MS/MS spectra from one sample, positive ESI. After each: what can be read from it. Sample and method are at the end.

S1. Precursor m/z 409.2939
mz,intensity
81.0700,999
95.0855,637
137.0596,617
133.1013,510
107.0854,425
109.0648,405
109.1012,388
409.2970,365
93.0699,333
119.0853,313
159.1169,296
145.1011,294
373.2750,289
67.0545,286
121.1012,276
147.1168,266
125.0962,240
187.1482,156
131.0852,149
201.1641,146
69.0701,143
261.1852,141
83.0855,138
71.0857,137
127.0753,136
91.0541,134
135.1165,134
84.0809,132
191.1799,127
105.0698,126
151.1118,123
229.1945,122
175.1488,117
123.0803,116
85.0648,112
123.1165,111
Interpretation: Fragments with one fitting formula: 159.1169 C12H15+, 151.1118 C10H15O+, 147.1168 C11H15+, 145.1011 C11H13+, 135.1165 C10H15+, 133.1013 C10H13+, 131.0852 C10H11+, 127.0753 C7H11O2+, 125.0962 C8H13O+, 123.1165 C9H15+, 123.0803 C8H11O+, 121.1012 C9H13+, 119.0853 C9H11+, 109.1012 C8H13+, 109.0648 C7H9O+, 107.0854 C8H11+, 105.0698 C8H9+, 95.0855 C7H11+, 93.0699 C7H9+, 91.0541 C7H7+, 85.0648 C5H9O+, 84.0809 C5H10N+, 83.0855 C6H11+, 81.0700 C6H9+, 71.0857 C5H11+, 69.0701 C5H9+, 67.0545 C5H7+. No confident formula. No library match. Eluted at 360 s.

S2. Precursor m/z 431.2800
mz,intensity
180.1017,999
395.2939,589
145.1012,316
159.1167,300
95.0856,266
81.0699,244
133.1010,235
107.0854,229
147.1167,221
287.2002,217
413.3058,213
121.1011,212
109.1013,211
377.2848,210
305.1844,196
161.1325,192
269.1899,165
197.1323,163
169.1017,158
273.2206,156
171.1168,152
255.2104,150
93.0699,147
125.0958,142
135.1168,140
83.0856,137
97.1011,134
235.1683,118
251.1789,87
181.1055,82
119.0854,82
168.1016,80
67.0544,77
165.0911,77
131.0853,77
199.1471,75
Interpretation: Fragments with one fitting formula: 171.1168 C13H15+, 169.1017 C13H13+, 161.1325 C12H17+, 159.1167 C12H15+, 147.1167 C11H15+, 145.1012 C11H13+, 135.1168 C10H15+, 133.1010 C10H13+, 131.0853 C10H11+, 125.0958 C8H13O+, 121.1011 C9H13+, 119.0854 C9H11+, 109.1013 C8H13+, 107.0854 C8H11+, 97.1011 C7H13+, 95.0856 C7H11+, 93.0699 C7H9+, 83.0856 C6H11+, 81.0699 C6H9+, 67.0544 C5H7+. No confident formula. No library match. Eluted at 327 s.

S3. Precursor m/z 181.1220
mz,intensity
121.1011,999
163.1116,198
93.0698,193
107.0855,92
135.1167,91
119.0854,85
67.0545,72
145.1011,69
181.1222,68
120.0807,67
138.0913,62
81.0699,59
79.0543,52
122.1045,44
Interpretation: Likely formula C11H16O2 ([M+H]+, ion C11H17O2+). Eluted at 347 s.
Assigned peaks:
m/z 67.0545 C5H7+
m/z 79.0543 C6H7+
m/z 81.0699 C6H9+
m/z 93.0698 C7H9+ (loss of C4H8O2)
m/z 107.0855 C8H11+ (loss of C3H6O2)
m/z 119.0854 C9H11+ (loss of C2H6O2)
m/z 121.1011 C9H13+ (loss of C2H4O2)
m/z 135.1167 C10H15+ (loss of CH2O2)
m/z 145.1011 C11H13+ (loss of 2 H2O)
m/z 163.1116 C11H15O+ (loss of H2O)
m/z 181.1222 precursor

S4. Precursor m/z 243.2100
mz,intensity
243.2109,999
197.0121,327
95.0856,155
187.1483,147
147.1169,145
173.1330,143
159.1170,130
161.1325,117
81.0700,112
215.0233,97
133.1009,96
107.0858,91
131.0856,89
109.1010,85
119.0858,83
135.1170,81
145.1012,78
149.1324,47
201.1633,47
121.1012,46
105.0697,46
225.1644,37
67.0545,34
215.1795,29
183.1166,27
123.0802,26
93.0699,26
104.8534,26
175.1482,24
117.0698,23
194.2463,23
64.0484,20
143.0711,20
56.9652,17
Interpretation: Ion formula probably C18H27+. Eluted at 350 s.
Assigned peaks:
m/z 67.0545 C5H7+
m/z 81.0700 C6H9+
m/z 93.0699 C7H9+
m/z 95.0856 C7H11+
m/z 105.0697 C8H9+
m/z 107.0858 C8H11+
m/z 109.1010 C8H13+
m/z 117.0698 C9H9+
m/z 119.0858 C9H11+
m/z 121.1012 C9H13+
m/z 131.0856 C10H11+
m/z 133.1009 C10H13+
m/z 135.1170 C10H15+
m/z 145.1012 C11H13+ (loss of C7H14)
m/z 147.1169 C11H15+ (loss of C7H12)
m/z 149.1324 C11H17+ (loss of C7H10)
m/z 159.1170 C12H15+ (loss of C6H12)
m/z 161.1325 C12H17+ (loss of C6H10)
m/z 173.1330 C13H17+ (loss of C5H10)
m/z 175.1482 C13H19+ (loss of C5H8)
m/z 187.1483 C14H19+ (loss of C4H8)
m/z 201.1633 C15H21+ (loss of C3H6)
m/z 215.1795 C16H23+ (loss of C2H4)
m/z 243.2109 precursor

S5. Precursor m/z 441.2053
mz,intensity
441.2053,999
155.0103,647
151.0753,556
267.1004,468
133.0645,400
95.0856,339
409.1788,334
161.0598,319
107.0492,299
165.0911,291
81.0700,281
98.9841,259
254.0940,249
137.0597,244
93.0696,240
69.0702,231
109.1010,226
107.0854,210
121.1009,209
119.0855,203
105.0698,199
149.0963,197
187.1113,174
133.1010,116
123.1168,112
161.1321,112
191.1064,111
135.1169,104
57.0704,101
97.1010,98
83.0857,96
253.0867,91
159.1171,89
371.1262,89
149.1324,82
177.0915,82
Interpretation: Losses from the precursor: CH4O to 409.1788. Fragments with one fitting formula: 165.0911 C10H13O2+, 161.1321 C12H17+, 159.1171 C12H15+, 149.1324 C11H17+, 149.0963 C10H13O+, 135.1169 C10H15+, 133.1010 C10H13+, 123.1168 C9H15+, 121.1009 C9H13+, 119.0855 C9H11+, 109.1010 C8H13+, 107.0854 C8H11+, 107.0492 C7H7O+, 105.0698 C8H9+, 97.1010 C7H13+, 95.0856 C7H11+, 93.0696 C7H9+, 83.0857 C6H11+, 81.0700 C6H9+, 69.0702 C5H9+, 57.0704 C4H9+. No confident formula. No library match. Eluted at 368 s.

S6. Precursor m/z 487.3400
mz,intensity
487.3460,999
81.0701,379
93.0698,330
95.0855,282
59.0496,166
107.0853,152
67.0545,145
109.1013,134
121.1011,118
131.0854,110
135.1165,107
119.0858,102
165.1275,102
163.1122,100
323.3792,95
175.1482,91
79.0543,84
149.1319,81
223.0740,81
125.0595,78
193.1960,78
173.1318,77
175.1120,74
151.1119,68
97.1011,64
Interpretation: Candidate ion formulas, none certain: C30H47O5+, score 0.50. If C30H47O5+: fragment formulas: 193.1960 C14H25+, 175.1482 C13H19+, 175.1120 C12H15O+, 173.1318 C13H17+, 165.1275 C11H17O+, 163.1122 C11H15O+, 151.1119 C10H15O+, 149.1319 C11H17+, 135.1165 C10H15+, 131.0854 C10H11+, 125.0595 C7H9O2+, 121.1011 C9H13+, 119.0858 C9H11+, 109.1013 C8H13+, 107.0853 C8H11+, 97.1011 C7H13+, 95.0855 C7H11+, 93.0698 C7H9+, 81.0701 C6H9+, 79.0543 C6H7+, 67.0545 C5H7+, 59.0496 C3H7O+. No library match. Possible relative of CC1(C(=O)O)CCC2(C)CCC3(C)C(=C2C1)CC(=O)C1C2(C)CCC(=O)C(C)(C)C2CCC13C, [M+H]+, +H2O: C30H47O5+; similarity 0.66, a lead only. Eluted at 366 s.

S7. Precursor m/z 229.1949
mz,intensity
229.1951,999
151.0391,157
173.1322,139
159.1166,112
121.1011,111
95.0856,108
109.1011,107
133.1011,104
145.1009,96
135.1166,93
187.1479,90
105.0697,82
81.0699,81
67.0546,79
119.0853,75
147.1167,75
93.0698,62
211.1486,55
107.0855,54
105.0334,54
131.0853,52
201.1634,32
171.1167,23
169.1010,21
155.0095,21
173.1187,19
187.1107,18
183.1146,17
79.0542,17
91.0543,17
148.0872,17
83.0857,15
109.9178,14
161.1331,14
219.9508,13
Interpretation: The ion is C17H25+. Eluted at 350 s.
Chance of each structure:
CC1(CO)CCCC2(C)C3=C(C=CCC3)CCC12 as [M+H-H2O]+: 6%
CC12CCCC(O)(C1)C1CC3(CCCC3)C1C(O)C2 as [M+H-2H2O]+: 4%
Acetylcedrene, CC(=O)C1=C(C)C2CC3(C1)C(C)CCC3C2(C)C as [M+H-H2O]+: 4%
something else: 86%
Assigned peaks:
m/z 67.0546 C5H7+
m/z 79.0542 C6H7+
m/z 81.0699 C6H9+
m/z 83.0857 C6H11+
m/z 91.0543 C7H7+
m/z 93.0698 C7H9+
m/z 95.0856 C7H11+
m/z 105.0697 C8H9+
m/z 107.0855 C8H11+
m/z 109.1011 C8H13+
m/z 119.0853 C9H11+
m/z 121.1011 C9H13+
m/z 131.0853 C10H11+ (loss of C7H14)
m/z 133.1011 C10H13+ (loss of C7H12)
m/z 135.1166 C10H15+ (loss of C7H10)
m/z 145.1009 C11H13+ (loss of C6H12)
m/z 147.1167 C11H15+ (loss of C6H10)
m/z 159.1166 C12H15+ (loss of C5H10)
m/z 161.1331 C12H17+ (loss of C5H8)
m/z 171.1167 C13H15+ (loss of C4H10)
m/z 173.1322 C13H17+ (loss of C4H8)
m/z 187.1479 C14H19+ (loss of C3H6)
m/z 201.1634 C15H21+ (loss of C2H4)
m/z 229.1951 precursor

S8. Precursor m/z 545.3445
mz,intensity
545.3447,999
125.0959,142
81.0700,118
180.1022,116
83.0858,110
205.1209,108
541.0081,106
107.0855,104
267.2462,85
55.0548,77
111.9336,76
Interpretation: Ion formula probably C30H50NaO7+. Another ion of the same compound would help confirm this. Eluted at 314 s.
Assigned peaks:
m/z 55.0548 C4H7+
m/z 81.0700 C6H9+
m/z 83.0858 C6H11+
m/z 107.0855 C8H11+
m/z 125.0959 C8H13O+
m/z 545.3447 precursor

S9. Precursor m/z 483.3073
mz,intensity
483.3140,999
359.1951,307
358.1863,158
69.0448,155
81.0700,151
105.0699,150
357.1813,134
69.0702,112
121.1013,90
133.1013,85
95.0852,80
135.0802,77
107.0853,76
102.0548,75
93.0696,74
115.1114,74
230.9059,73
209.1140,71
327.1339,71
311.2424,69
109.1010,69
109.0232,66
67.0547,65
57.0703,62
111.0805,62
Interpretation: Fragments with one fitting formula: 135.0802 C9H11O+, 133.1013 C10H13+, 121.1013 C9H13+, 115.1114 C7H15O+, 111.0805 C7H11O+, 109.1010 C8H13+, 107.0853 C8H11+, 105.0699 C8H9+, 102.0548 C4H8NO2+, 95.0852 C7H11+, 93.0696 C7H9+, 81.0700 C6H9+, 69.0702 C5H9+, 69.0448 C3H5N2+, 67.0547 C5H7+, 57.0703 C4H9+. No confident formula. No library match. Eluted at 332 s.

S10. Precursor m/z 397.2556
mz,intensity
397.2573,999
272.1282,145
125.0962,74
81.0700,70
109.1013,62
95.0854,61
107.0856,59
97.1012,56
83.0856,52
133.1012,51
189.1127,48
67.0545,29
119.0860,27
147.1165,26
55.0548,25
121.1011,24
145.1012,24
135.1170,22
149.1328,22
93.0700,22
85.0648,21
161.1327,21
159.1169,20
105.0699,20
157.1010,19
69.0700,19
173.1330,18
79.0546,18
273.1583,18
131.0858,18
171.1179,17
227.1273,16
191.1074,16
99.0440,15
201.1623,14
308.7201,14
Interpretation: Fragments with one fitting formula: 173.1330 C13H17+, 161.1327 C12H17+, 159.1169 C12H15+, 157.1010 C12H13+, 149.1328 C11H17+, 147.1165 C11H15+, 145.1012 C11H13+, 135.1170 C10H15+, 133.1012 C10H13+, 131.0858 C10H11+, 125.0962 C8H13O+, 121.1011 C9H13+, 119.0860 C9H11+, 109.1013 C8H13+, 107.0856 C8H11+, 105.0699 C8H9+, 99.0440 C5H7O2+, 97.1012 C7H13+, 95.0854 C7H11+, 93.0700 C7H9+, 85.0648 C5H9O+, 83.0856 C6H11+, 81.0700 C6H9+, 79.0546 C6H7+, 69.0700 C5H9+, 67.0545 C5H7+, 55.0548 C4H7+. No confident formula. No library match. Eluted at 315 s.

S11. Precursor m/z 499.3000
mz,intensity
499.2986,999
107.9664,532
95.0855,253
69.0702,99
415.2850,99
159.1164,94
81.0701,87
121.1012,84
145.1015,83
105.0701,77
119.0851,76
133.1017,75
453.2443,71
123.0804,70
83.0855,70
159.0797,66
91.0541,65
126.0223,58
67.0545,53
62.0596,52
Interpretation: Fragments with one fitting formula: 159.1164 C12H15+, 145.1015 C11H13+, 133.1017 C10H13+, 123.0804 C8H11O+, 121.1012 C9H13+, 119.0851 C9H11+, 105.0701 C8H9+, 95.0855 C7H11+, 91.0541 C7H7+, 83.0855 C6H11+, 81.0701 C6H9+, 69.0702 C5H9+, 67.0545 C5H7+, 62.0596 C2H8NO+. No confident formula. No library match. Eluted at 342 s.

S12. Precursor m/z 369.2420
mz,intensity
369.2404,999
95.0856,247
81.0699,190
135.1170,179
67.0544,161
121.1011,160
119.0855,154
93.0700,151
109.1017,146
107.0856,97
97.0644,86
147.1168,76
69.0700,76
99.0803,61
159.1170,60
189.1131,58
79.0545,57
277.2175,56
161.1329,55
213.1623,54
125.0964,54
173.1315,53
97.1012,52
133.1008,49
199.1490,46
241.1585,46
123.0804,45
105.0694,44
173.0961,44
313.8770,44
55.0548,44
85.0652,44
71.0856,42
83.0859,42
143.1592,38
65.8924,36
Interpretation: Candidate ion formulas, none certain: C24H33O3+, score 0.88. If C24H33O3+: assigned ions: 241.1585 C17H21O+, 199.1490 C15H19+, 173.1315 C13H17+, 173.0961 C12H13O+, 161.1329 C12H17+, 159.1170 C12H15+, 147.1168 C11H15+, 135.1170 C10H15+, 133.1008 C10H13+, 125.0964 C8H13O+, 123.0804 C8H11O+, 121.1011 C9H13+, 119.0855 C9H11+, 109.1017 C8H13+, 107.0856 C8H11+, 105.0694 C8H9+, 99.0803 C6H11O+, 97.1012 C7H13+, 97.0644 C6H9O+, 95.0856 C7H11+, 93.0700 C7H9+, 85.0652 C5H9O+, 83.0859 C6H11+, 81.0699 C6H9+, 79.0545 C6H7+, 71.0856 C5H11+, 69.0700 C5H9+, 67.0544 C5H7+, 55.0548 C4H7+. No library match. Eluted at 362 s.

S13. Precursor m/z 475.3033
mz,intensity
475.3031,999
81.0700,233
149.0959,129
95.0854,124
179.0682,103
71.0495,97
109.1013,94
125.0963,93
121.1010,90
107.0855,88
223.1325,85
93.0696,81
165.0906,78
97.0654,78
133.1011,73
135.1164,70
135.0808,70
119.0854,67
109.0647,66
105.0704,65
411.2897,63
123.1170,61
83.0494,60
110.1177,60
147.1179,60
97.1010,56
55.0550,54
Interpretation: Fragments with one fitting formula: 149.0959 C10H13O+, 135.1164 C10H15+, 135.0808 C9H11O+, 133.1011 C10H13+, 125.0963 C8H13O+, 123.1170 C9H15+, 121.1010 C9H13+, 119.0854 C9H11+, 109.1013 C8H13+, 109.0647 C7H9O+, 107.0855 C8H11+, 105.0704 C8H9+, 97.1010 C7H13+, 95.0854 C7H11+, 93.0696 C7H9+, 83.0494 C5H7O+, 81.0700 C6H9+, 71.0495 C4H7O+. Candidate ion formulas, none certain: C28H43O6+, score 0.28. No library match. Eluted at 353 s.

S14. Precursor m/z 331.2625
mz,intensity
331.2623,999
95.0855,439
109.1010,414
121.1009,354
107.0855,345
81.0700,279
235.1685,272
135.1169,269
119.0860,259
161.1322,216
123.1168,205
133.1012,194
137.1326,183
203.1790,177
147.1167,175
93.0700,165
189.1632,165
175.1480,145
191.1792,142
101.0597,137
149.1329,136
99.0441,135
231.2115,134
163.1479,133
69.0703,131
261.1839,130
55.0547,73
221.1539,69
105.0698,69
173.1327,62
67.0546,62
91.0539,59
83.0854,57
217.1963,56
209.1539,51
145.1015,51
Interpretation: A weak lead: FA 22:4;O, C22H36O3, [M+H-H2O]+. Eluted at 369 s.
Assigned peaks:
m/z 55.0547 C4H7+
m/z 67.0546 C5H7+
m/z 69.0703 C5H9+
m/z 81.0700 C6H9+
m/z 83.0854 C6H11+
m/z 91.0539 C7H7+
m/z 93.0700 C7H9+
m/z 95.0855 C7H11+
m/z 99.0441 C5H7O2+
m/z 101.0597 C5H9O2+
m/z 105.0698 C8H9+
m/z 107.0855 C8H11+
m/z 109.1010 C8H13+
m/z 119.0860 C9H11+
m/z 121.1009 C9H13+
m/z 123.1168 C9H15+
m/z 133.1012 C10H13+
m/z 135.1169 C10H15+
m/z 137.1326 C10H17+
m/z 145.1015 C11H13+
m/z 147.1167 C11H15+
m/z 149.1329 C11H17+
m/z 161.1322 C12H17+
m/z 163.1479 C12H19+
m/z 173.1327 C13H17+
m/z 175.1480 C13H19+
m/z 189.1632 C14H21+
m/z 191.1792 C14H23+
m/z 203.1790 C15H23+
m/z 209.1539 C13H21O2+
m/z 221.1539 C14H21O2+
m/z 231.2115 C17H27+
m/z 235.1685 C15H23O2+ (loss of C7H12)
m/z 261.1839 C17H25O2+ (loss of C5H10)
m/z 331.2623 precursor

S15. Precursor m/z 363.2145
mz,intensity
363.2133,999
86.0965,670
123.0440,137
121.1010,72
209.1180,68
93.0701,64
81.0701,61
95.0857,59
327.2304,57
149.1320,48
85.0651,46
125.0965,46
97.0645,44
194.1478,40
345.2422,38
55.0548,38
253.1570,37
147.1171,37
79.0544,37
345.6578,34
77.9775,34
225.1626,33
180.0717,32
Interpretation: Fragments with one fitting formula: 149.1320 C11H17+, 147.1171 C11H15+, 125.0965 C8H13O+, 123.0440 C7H7O2+, 121.1010 C9H13+, 97.0645 C6H9O+, 95.0857 C7H11+, 93.0701 C7H9+, 86.0965 C5H12N+, 85.0651 C5H9O+, 81.0701 C6H9+, 79.0544 C6H7+, 55.0548 C4H7+. No confident formula. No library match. Eluted at 369 s.

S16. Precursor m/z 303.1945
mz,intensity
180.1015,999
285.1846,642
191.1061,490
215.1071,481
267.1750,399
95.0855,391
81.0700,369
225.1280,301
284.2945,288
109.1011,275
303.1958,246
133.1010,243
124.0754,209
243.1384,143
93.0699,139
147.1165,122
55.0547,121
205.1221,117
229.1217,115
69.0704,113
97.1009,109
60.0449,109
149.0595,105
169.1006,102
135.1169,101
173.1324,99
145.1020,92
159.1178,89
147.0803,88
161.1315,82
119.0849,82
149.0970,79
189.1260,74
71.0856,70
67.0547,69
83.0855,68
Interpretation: Ion formula probably C19H27O3+. Eluted at 357 s.
Assigned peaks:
m/z 55.0547 C4H7+
m/z 67.0547 C5H7+
m/z 69.0704 C5H9+
m/z 71.0856 C5H11+
m/z 81.0700 C6H9+
m/z 83.0855 C6H11+
m/z 93.0699 C7H9+
m/z 95.0855 C7H11+
m/z 97.1009 C7H13+
m/z 109.1011 C8H13+
m/z 119.0849 C9H11+
m/z 133.1010 C10H13+
m/z 135.1169 C10H15+
m/z 145.1020 C11H13+
m/z 147.0803 C10H11O+
m/z 147.1165 C11H15+
m/z 149.0595 C9H9O2+
m/z 149.0970 C10H13O+
m/z 161.1315 C12H17+
m/z 169.1006 C13H13+
m/z 173.1324 C13H17+
m/z 191.1061 C12H15O2+
m/z 205.1221 C13H17O2+ (loss of C6H10O)
m/z 215.1071 C14H15O2+ (loss of C5H12O)
m/z 225.1280 C16H17O+ (loss of C3H10O2)
m/z 229.1217 C15H17O2+ (loss of C4H10O)
m/z 243.1384 C16H19O2+ (loss of C3H8O)
m/z 267.1750 C19H23O+ (loss of 2 H2O)
m/z 285.1846 C19H25O2+ (loss of H2O)
m/z 303.1958 precursor

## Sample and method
Sample origin: Homo sapiens
Acquired on: Q Exactive
Study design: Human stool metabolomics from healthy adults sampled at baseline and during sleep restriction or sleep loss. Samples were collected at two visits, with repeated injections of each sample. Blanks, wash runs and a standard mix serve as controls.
Sample metadata: time: visit 2; method: C18 reverse phase, positive mode, Q Exactive; material: stool; extract: ethanol-water (9:1); treatment: baseline (normal sleep)
Study: ONR Primary - Stool
Tags: metabolomics, GNPS, Humans, Sleep
